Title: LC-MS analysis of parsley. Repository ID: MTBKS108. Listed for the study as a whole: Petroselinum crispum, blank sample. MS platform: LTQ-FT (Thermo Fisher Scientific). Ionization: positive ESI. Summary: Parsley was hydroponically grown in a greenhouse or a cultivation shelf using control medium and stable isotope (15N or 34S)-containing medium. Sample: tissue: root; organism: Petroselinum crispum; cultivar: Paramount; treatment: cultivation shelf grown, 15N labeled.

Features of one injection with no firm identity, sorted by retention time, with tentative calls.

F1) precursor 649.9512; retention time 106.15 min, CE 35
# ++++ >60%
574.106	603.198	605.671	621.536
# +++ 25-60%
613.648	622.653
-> Reads as inorganic or metal-containing ion. The spectrum may be mixed.

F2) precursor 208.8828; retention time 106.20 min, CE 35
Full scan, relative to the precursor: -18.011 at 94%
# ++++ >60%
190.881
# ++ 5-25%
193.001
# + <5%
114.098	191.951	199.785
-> Reads as inorganic or metal-containing ion.

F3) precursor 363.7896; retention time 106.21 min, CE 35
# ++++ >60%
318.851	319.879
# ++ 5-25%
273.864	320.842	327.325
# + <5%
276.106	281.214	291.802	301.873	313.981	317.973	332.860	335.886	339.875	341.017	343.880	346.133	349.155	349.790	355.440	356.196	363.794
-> Reads as inorganic or metal-containing ion.

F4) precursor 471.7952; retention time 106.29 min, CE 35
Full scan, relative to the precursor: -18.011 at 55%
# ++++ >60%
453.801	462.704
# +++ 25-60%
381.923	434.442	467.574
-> Reads as inorganic or metal-containing ion.

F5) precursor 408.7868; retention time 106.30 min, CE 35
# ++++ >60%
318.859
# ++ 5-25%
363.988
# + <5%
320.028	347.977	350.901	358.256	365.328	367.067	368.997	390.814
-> Reads as inorganic or metal-containing ion. The spectrum may be mixed.

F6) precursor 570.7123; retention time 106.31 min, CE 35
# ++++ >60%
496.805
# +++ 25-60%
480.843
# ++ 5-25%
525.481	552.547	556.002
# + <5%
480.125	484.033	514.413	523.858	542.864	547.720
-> Reads as inorganic or metal-containing ion.

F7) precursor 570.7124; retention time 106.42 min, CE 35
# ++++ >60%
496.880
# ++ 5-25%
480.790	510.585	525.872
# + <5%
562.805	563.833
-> Reads as inorganic or metal-containing ion.

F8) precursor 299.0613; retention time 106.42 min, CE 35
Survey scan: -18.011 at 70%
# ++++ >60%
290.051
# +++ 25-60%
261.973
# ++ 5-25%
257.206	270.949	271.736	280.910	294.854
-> Reads as inorganic or metal-containing ion.

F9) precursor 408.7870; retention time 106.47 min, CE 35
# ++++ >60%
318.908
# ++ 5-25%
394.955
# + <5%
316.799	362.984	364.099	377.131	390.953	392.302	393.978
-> Reads as inorganic or metal-containing ion. The spectrum may be mixed.

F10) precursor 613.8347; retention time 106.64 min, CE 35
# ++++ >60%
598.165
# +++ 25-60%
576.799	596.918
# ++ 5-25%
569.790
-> Reads as inorganic or metal-containing ion. The spectrum may be mixed.
